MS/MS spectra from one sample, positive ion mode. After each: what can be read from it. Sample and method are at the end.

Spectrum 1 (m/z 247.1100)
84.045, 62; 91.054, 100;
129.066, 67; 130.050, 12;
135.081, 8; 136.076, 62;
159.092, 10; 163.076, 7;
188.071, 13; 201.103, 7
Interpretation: Tentative formulas, best first: C10H19N2O3S+, score 0.87. If right, neutral C10H18N2O3S, [M+H]+. Under C10H19N2O3S+: main product ions: 163.076 C10H11O2+, 159.092 C10H11N2+, 136.076 C8H10NO+, 135.081 C9H11O+, 130.050 C5H8NO3+, 129.066 C5H9N2O2+, 91.054 C7H7+, 84.045 C4H6NO+. Elutes at 146 s.

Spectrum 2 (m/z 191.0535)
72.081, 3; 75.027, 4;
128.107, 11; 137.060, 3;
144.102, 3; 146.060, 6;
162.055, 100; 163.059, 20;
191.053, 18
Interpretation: Likely formula C10H7NO3 ([M+H]+, ion C10H8NO3+). What was isolated is the M+1 isotope of that ion. Elutes at 66 s.

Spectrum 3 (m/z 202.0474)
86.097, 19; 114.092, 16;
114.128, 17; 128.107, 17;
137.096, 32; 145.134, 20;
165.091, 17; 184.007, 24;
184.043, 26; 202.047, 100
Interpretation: Best ion formula, uncertain: C9H9NNaO3+. This ion alone may not settle the call. Much of the strong signal is not assigned to this ion. Elutes at 82 s.

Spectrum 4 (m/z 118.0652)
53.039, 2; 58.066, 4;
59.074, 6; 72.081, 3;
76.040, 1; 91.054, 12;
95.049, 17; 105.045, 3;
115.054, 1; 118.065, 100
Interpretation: Composition C8H8N+; not identified further. Possibly formed in the source. Elutes at 129 s.

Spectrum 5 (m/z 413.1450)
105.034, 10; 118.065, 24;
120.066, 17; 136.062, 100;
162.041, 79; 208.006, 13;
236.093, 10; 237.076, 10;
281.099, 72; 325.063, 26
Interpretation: By mass alone: 136.062 C5H6N5+, 120.066 C4H10NO3+, 118.065 C8H8N+. Elutes at 75 s.

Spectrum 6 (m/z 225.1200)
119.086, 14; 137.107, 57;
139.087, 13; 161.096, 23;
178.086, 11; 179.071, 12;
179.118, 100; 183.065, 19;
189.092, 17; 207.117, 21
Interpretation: No confident match or formula. Elutes at 124 s.

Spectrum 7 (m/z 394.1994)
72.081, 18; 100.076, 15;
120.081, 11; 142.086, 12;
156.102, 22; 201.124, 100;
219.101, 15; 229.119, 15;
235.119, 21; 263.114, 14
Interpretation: By mass alone: 156.102 C8H14NO2+, 142.086 C7H12NO2+, 120.081 C8H10N+, 100.076 C5H10NO+, 72.081 C4H10N+. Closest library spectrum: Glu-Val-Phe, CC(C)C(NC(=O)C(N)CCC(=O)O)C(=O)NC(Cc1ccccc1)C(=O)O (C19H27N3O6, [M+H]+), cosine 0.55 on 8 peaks; too weak to name it. Elutes at 144 s.

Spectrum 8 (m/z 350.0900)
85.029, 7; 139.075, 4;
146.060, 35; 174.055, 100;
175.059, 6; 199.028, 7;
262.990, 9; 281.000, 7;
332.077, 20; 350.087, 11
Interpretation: By mass alone: 85.029 C4H5O2+. Tentative formulas, best first: C13H20NO8S+, score 0.29. Elutes at 117 s.

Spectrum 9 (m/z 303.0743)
60.081, 17 "C3H10N+"; 81.070, 15 "C6H9+";
85.029, 100 "C4H5O2+"; 95.086, 16 "C7H11+";
123.081, 11 "C8H11O+"; 127.039, 18 "C6H7O3+";
130.050, 11 "C5H8NO3+"; 172.043, 11;
197.081, 10 "C10H13O4+"; 303.072, 19 "C13H16KN2O4+ (precursor)"
Interpretation: [M+K]+ of C13H16N2O4, probably Phenylacetylglutamine, NC(=O)CCC(NC(=O)Cc1ccccc1)C(=O)O. This ion alone may not settle the call. Elutes at 87 s.

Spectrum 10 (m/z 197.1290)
81.034, 24 "C5H5O+"; 84.081, 29 "C5H10N+";
121.029, 39; 134.097, 100 "C9H12N+ (loss of CH5NO2)";
137.060, 19 "C8H9O2+ (loss of C2H8N2)"; 140.035, 25;
151.075, 29 "C9H11O2+ (loss of CH6N2)"; 151.087, 50 "C8H11N2O+ (loss of C2H6O)";
180.065, 19; 197.129, 49 "C10H17N2O2+ (precursor)"
Interpretation: Best ion formula, uncertain: C10H17N2O2+. Elutes at 73 s.

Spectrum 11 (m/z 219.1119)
56.050, 11 "C3H6N+"; 84.045, 22 "C4H6NO+";
91.054, 14 "C7H7+"; 105.034, 64 "C7H5O+";
133.076, 12 "C8H9N2+ (loss of C4H6O2)"; 136.076, 28 "C8H10NO+ (loss of C4H5NO)";
201.066, 22; 201.102, 19 "C12H13N2O+ (loss of H2O)";
210.044, 14; 219.113, 100 "C12H15N2O2+ (precursor)"
Interpretation: Best ion formula, uncertain: C12H15N2O2+. This scan alone may not settle the call. Elutes at 86 s.
Candidates for C12H14N2O2 [M+H]+, with the chance of each: N-Acetylserotonin, CC(=O)NCCc1c[nH]c2ccc(O)cc12 0.19 | other 0.81

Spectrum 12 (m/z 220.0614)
84.045, 11 "C4H6NO+"; 91.054, 16 "C7H7+";
119.086, 13; 137.096, 12;
144.045, 100 "C9H6NO+ (loss of C2H4O3)"; 145.048, 17;
174.055, 10 "C10H8NO2+ (loss of CH2O2)"; 189.091, 15;
192.066, 45 "C10H10NO3+ (loss of CO)"; 220.061, 61 "C11H10NO4+ (precursor)"
Interpretation: Likely formula C11H9NO4 ([M+H]+, ion C11H10NO4+). Elutes at 125 s.
Candidates for C11H9NO4 [M+H]+, with the chance of each: 4-hydroxy-8-methoxyquinoline-2-carboxylic acid, COc1cccc2c(O)cc(C(=O)O)nc12 0.15 | COc1cc(C(=O)O)nc2c(O)cccc12 0.09 | other 0.76

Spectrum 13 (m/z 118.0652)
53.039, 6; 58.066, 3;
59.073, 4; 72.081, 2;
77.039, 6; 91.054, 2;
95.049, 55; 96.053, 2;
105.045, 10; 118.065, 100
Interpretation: Best ion formula, uncertain: C8H8N+. Elutes at 86 s.

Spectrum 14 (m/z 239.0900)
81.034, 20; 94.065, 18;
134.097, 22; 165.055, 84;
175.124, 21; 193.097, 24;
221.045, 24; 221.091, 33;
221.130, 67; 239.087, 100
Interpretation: By mass alone: 134.097 C9H12N+, 94.065 C6H8N+, 81.034 C5H5O+. Elutes at 114 s.

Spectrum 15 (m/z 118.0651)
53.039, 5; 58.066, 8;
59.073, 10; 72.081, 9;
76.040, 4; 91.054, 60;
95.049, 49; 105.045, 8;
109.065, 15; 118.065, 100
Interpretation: Composition C8H8N+; not identified further. Elutes at 107 s.

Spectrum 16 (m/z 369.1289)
130.065, 58 "C9H8N+"; 176.071, 100 "C10H10NO2+";
177.055, 32 "C10H9O3+"; 192.066, 6 "C10H10NO3+";
193.050, 4 "C10H9O4+"; 193.086, 4
Interpretation: Likely formula C16H17NO8 ([M+NH4]+, ion C16H21N2O8+). Elutes at 138 s.
Candidates for C16H17NO8 [M+NH4]+, with the chance of each: Indolylacetylglucuronide, O=C(Cc1c[nH]c2ccccc12)OC1OC(C(=O)O)C(O)C(O)C1O 0.13 | O=C(O)Cc1cn(C2OC(C(=O)O)C(O)C(O)C2O)c2ccccc12 (in silico) 0.04 | other 0.83

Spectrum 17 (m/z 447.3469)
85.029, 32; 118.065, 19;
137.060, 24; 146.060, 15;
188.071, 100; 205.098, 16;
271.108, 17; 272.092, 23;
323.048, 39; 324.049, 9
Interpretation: By mass alone: 118.065 C8H8N+, 85.029 C4H5O2+. Elutes at 73 s.

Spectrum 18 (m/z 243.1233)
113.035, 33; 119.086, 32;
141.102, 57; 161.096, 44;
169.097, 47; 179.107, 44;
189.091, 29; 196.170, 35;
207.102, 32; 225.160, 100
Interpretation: Mass differences fit 2 H2O to 207.102, 3 H2O to 189.091, CH2O2 + H2O to 179.107. By mass alone: 169.097 C8H13N2O2+, 119.086 C9H11+. Elutes at 134 s.

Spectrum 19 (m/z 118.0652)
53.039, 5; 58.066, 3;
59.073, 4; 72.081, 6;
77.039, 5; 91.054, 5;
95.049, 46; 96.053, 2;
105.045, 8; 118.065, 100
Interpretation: Best ion formula, uncertain: C8H8N+. Elutes at 76 s.

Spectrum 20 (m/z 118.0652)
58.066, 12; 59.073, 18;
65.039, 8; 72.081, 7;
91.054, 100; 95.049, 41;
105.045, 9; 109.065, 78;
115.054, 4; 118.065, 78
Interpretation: Composition C8H8N+; not identified further. Possibly formed in the source. Elutes at 139 s.

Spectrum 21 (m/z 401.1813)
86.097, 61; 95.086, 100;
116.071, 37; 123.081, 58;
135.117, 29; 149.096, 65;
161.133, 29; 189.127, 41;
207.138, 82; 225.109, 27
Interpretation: By mass alone: 161.133 C12H17+, 149.096 C10H13O+, 135.117 C10H15+, 116.071 C5H10NO2+, 95.086 C7H11+, 86.097 C5H12N+. Elutes at 114 s.

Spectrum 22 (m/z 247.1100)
83.061, 6 "C4H7N2+"; 84.045, 65 "C4H6NO+";
91.054, 100 "C7H7+"; 102.055, 7 "C4H8NO2+";
129.066, 69 "C5H9N2O2+"; 130.050, 12 "C5H8NO3+";
133.101, 8 "C10H13+"; 136.076, 64 "C8H10NO+";
182.118, 6; 247.108, 6 "C13H15N2O3+ (precursor)"
Interpretation: Likely formula C13H14N2O3 ([M+H]+, ion C13H15N2O3+). Elutes at 134 s.

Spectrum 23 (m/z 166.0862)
80.050, 83 "C5H6N+ (loss of C4H6O2)"; 87.044, 87 "C4H7O2+ (loss of C5H5N)";
107.086, 23 "C8H11+ (loss of CHNO2)"; 110.060, 33 "C6H8NO+ (loss of C3H4O)";
119.061, 63; 120.081, 41 "C8H10N+ (loss of CH2O2)";
123.092, 37; 136.076, 29 "C8H10NO+ (loss of CH2O)";
139.087, 100; 166.086, 62 "C9H12NO2+ (precursor)"
Interpretation: Composition C9H12NO2+; not identified further. Elutes at 97 s.

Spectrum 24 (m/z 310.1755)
84.045, 11 "C4H6NO+"; 91.054, 7 "C7H7+";
101.071, 3; 129.066, 15 "C5H9N2O2+";
130.050, 100 "C5H8NO3+"; 136.076, 14 "C8H10NO+";
147.076, 12 "C5H11N2O3+"; 247.108, 4 "C13H15N2O3+ (loss of C2H9NO)";
248.092, 7; 265.118, 16 "C13H17N2O4+ (loss of C2H7N)"
Interpretation: Best ion formula, uncertain: C15H24N3O4+. Elutes at 87 s.

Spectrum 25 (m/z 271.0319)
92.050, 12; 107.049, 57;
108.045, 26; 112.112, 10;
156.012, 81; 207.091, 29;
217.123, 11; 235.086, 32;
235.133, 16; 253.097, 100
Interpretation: Composition C9H11N4O2S2+; not identified further. Elutes at 133 s.

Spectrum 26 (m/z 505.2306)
84.045, 5 "C4H6NO+"; 84.081, 10 "C5H10N+";
129.066, 8 "C5H9N2O2+"; 130.050, 52 "C5H8NO3+";
130.086, 11 "C6H12NO2+"; 134.096, 54 "C9H12N+";
136.076, 7 "C8H10NO+"; 147.077, 6 "C5H11N2O3+";
197.129, 100 "C10H17N2O2+"; 265.118, 18 "C13H17N2O4+"
Interpretation: Best ion formula, uncertain: C24H33N4O8+. This scan alone may not settle the call. Elutes at 98 s.

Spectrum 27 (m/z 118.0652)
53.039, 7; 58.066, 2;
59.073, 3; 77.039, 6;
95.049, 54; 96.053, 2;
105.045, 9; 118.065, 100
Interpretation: Best ion formula, uncertain: C8H8N+. Elutes at 97 s.

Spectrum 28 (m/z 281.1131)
70.029, 30 "C3H4NO+"; 74.024, 10 "C2H4NO2+";
120.081, 100 "C8H10N+"; 121.084, 3;
130.050, 5 "C5H8NO3+"; 166.087, 39 "C9H12NO2+";
189.102, 4; 218.082, 3;
235.108, 35 "C12H15N2O3+ (loss of CH2O2)"; 281.113, 11 "C13H17N2O5+ (precursor)"
Interpretation: Tentatively beta-aspartyl-phenylalanine, NC(CC(=O)NC(Cc1ccccc1)C(=O)O)C(=O)O (C13H16N2O5, [M+H]+). Elutes at 75 s.
Candidates for C13H16N2O5 [M+H]+, with the chance of each: beta-aspartyl-phenylalanine, NC(CC(=O)NC(Cc1ccccc1)C(=O)O)C(=O)O 0.62 | Asp-Phe, NC(CC(=O)O)C(=O)NC(Cc1ccccc1)C(=O)O 0.05 | other 0.33

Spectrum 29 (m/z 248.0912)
83.061, 3; 84.045, 56 "C4H6NO+";
91.054, 33 "C7H7+"; 102.055, 18 "C4H8NO2+";
129.066, 5; 130.050, 100 "C5H8NO3+";
136.076, 32 "C8H10NO+"; 137.079, 5
Interpretation: Tentatively N-Phenylacetylglutamic acid, O=C(O)CCC(NC(=O)Cc1ccccc1)C(=O)O or a related isomer (C13H15NO5, [M+H-H2O]+). Elutes at 98 s.
Candidates for C13H15NO5 [M+H-H2O]+, with the chance of each: N-Phenylacetylglutamic acid, O=C(O)CCC(NC(=O)Cc1ccccc1)C(=O)O 0.45 | other 0.55

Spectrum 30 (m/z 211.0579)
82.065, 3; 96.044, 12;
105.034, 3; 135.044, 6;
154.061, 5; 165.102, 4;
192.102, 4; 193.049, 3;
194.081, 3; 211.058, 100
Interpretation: By mass alone: 154.061 C6H8N3O2+. Elutes at 70 s.

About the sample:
Species: Homo sapiens
Mass spectrometer: Q Exactive
Study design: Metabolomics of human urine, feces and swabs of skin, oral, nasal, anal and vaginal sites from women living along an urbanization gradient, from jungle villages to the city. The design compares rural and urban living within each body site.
Method: C18 positive ESI, Q Exactive
Clinical group: healthy
Extract: methanol
Material: urine
Project: Amerindians UrbanizationGradient
Tags: feces, urine, skin, urban
